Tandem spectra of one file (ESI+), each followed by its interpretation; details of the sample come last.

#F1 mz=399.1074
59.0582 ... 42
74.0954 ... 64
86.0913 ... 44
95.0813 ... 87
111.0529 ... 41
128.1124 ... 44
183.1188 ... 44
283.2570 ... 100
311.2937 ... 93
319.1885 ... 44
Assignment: By mass alone: 74.0954 C4H12N+. Retention time: 1043 s.

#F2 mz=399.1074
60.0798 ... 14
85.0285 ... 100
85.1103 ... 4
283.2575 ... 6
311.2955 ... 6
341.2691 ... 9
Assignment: Tentative composition C21H19O8+. This scan alone may not settle the call. Estimated probability 0.65. Retention time: 1760 s.
Assigned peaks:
  85.0285 = C4H5O2+

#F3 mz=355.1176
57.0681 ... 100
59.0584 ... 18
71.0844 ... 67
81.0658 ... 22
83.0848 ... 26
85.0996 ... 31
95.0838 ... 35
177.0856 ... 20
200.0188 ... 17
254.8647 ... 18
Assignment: Tentative composition C20H19O6+. Some main peaks are unassigned, so the spectrum may be mixed. Retention time: 1673 s.

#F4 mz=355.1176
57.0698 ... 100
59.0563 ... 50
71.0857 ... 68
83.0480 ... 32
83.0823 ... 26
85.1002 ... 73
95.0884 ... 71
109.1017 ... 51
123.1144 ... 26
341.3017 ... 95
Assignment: By mass alone: 109.1017 C8H13+, 85.1002 C6H13+, 71.0857 C5H11+, 57.0698 C4H9+. Retention time: 1005 s.

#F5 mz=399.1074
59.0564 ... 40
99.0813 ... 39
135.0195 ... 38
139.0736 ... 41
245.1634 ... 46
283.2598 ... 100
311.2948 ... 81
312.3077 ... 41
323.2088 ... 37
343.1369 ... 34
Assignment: Not annotated. Retention time: 1694 s.

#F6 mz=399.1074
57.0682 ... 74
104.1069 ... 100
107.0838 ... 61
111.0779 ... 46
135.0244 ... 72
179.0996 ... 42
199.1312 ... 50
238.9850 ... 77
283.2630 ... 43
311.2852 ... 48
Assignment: By mass alone: 104.1069 C5H14NO+. Retention time: 1275 s.

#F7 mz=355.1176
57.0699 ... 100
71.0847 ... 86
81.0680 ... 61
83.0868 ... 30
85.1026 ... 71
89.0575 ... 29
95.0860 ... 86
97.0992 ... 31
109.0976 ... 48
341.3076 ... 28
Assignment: Tentative composition C20H19O6+. Some main peaks are unassigned, so the spectrum may be mixed. Retention time: 1462 s.

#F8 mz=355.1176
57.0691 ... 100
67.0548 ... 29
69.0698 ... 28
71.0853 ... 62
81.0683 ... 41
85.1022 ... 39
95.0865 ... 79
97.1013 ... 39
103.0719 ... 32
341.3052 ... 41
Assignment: Tentative composition C20H19O6+. Retention time: 1726 s.

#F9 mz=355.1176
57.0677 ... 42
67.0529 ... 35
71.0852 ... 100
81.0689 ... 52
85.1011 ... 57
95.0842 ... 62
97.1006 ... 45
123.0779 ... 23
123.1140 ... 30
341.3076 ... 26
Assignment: By mass alone: 97.1006 C7H13+, 85.1011 C6H13+, 81.0689 C6H9+, 71.0852 C5H11+. Retention time: 1645 s.

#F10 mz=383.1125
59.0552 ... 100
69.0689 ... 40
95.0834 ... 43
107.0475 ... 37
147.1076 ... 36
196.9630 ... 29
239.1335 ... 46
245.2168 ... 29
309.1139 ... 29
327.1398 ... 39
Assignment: By mass alone: 69.0689 C5H9+. Retention time: 1140 s.

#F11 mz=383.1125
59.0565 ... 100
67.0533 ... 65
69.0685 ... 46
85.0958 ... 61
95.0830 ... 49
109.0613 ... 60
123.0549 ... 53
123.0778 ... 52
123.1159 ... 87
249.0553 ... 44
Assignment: By mass alone: 123.1159 C9H15+, 67.0533 C5H7+. Retention time: 1527 s.

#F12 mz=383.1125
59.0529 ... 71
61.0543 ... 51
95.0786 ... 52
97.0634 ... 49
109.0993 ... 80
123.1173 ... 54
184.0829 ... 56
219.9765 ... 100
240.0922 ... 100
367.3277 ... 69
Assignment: By mass alone: 123.1173 C9H15+. Retention time: 1021 s.

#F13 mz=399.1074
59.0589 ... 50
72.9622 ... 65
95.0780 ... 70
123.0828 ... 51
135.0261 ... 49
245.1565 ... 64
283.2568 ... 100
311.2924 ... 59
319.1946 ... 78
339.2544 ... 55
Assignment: No confident match or formula. Retention time: 1490 s.

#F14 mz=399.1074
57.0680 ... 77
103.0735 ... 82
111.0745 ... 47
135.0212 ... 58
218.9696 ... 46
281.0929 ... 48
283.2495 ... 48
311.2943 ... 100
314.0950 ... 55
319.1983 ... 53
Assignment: Unassigned. Retention time: 1011 s.

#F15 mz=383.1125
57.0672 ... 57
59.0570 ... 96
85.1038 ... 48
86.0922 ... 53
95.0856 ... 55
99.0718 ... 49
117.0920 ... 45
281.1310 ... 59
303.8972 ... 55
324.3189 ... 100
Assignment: By mass alone: 95.0856 C7H11+. Retention time: 1555 s.

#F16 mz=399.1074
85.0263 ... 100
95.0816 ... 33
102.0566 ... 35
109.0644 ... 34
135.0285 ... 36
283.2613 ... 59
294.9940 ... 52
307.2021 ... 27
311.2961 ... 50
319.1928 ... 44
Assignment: No annotation. Retention time: 1729 s.

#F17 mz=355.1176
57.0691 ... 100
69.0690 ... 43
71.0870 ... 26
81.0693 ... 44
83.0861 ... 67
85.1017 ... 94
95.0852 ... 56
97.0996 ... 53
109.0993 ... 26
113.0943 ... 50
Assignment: Tentative composition C20H19O6+. Retention time: 1406 s.

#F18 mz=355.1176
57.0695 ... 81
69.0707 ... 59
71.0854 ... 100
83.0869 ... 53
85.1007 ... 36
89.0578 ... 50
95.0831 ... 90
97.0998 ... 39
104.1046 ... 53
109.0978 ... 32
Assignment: Tentative composition C20H19O6+. Some main peaks are unassigned, so the spectrum may be mixed. Retention time: 1269 s.

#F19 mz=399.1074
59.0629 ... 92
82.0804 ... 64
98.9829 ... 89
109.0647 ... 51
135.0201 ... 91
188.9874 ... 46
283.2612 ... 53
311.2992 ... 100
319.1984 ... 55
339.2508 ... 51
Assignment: By mass alone: 109.0647 C7H9O+. Retention time: 909 s.

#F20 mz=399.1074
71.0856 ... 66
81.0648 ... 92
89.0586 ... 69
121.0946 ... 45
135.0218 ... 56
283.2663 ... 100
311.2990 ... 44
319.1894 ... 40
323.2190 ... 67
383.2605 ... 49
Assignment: Tentative composition C21H19O8+. This scan alone may not settle the call. Some main peaks are unassigned, so the spectrum may be mixed. Retention time: 1310 s.

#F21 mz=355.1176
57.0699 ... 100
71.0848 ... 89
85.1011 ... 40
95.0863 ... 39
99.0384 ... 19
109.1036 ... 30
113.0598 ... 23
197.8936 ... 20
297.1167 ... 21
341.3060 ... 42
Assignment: Tentative composition C20H19O6+. Some main peaks are unassigned, so the spectrum may be mixed. Retention time: 938 s.

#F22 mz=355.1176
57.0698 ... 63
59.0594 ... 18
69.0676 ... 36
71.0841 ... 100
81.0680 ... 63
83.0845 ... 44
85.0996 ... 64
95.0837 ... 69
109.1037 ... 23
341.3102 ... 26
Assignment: By mass alone: 83.0845 C6H11+, 59.0594 C2H7N2+, 57.0698 C4H9+. Retention time: 1139 s.

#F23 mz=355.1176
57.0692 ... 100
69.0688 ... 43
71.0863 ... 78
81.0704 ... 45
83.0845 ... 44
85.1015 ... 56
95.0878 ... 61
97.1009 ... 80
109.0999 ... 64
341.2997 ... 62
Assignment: Tentative composition C20H19O6+. Retention time: 1339 s.

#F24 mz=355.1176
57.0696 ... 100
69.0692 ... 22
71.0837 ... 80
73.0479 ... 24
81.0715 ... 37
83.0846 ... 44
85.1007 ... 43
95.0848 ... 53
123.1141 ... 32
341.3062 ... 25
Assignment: Tentative composition C20H19O6+. Some main peaks are unassigned, so the spectrum may be mixed. Retention time: 1498 s.

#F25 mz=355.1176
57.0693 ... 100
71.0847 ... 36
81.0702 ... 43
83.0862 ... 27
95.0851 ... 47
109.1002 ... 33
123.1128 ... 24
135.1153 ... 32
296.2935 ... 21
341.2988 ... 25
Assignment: Tentative composition C20H19O6+. Some main peaks are unassigned, so the spectrum may be mixed. Retention time: 1040 s.

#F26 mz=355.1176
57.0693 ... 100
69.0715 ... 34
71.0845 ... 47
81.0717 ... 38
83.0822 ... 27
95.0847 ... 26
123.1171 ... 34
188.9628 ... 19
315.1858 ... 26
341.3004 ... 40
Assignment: Tentative composition C20H19O6+. Some main peaks are unassigned, so the spectrum may be mixed. Retention time: 1543 s.

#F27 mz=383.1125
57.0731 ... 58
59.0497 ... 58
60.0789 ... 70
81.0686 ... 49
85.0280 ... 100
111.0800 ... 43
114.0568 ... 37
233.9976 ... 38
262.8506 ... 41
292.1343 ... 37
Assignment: By mass alone: 85.0280 C4H5O2+, 59.0497 C3H7O+. Retention time: 964 s.

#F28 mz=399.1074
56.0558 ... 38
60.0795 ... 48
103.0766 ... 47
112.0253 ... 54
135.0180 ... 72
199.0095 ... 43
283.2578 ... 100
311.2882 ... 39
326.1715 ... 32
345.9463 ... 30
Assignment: Not annotated. Retention time: 1208 s.

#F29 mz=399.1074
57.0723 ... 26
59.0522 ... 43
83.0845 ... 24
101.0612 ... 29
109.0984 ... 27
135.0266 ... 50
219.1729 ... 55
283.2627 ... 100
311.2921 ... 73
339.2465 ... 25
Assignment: By mass alone: 83.0845 C6H11+. Retention time: 1535 s.

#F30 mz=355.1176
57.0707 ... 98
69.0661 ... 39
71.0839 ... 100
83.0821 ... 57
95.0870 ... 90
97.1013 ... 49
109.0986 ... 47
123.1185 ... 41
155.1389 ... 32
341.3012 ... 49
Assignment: By mass alone: 97.1013 C7H13+, 57.0707 C4H9+. Retention time: 1772 s.

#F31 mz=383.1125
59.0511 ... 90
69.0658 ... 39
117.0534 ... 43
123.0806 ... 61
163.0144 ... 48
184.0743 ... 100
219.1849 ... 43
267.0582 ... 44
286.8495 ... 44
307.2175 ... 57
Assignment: By mass alone: 123.0806 C8H11O+, 117.0534 C5H9O3+. Retention time: 1471 s.

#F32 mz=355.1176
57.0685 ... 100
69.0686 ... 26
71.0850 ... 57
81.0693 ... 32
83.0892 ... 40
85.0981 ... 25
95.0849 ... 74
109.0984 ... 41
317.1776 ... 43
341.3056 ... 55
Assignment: Tentative composition C20H19O6+. Retention time: 1205 s.

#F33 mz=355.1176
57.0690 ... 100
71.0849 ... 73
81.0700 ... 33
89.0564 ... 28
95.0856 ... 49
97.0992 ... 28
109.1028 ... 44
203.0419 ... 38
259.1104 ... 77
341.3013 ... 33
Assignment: Tentative composition C20H19O6+. Some main peaks are unassigned, so the spectrum may be mixed. Retention time: 878 s.

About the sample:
Organism or sample type: Homo sapiens
Acquired on: 6520 Quadrupole Time-of-Flight LC/MS
Preparation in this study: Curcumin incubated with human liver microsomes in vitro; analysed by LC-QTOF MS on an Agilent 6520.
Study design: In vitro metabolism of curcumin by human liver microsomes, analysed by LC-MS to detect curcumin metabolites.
Run details: material: human liver microsomes; treatment: curcumin; setting: in vitro incubation
Project: curcumin metabolite by human liver microsomes in vitro
Keywords: curcumin, metabolite
Repository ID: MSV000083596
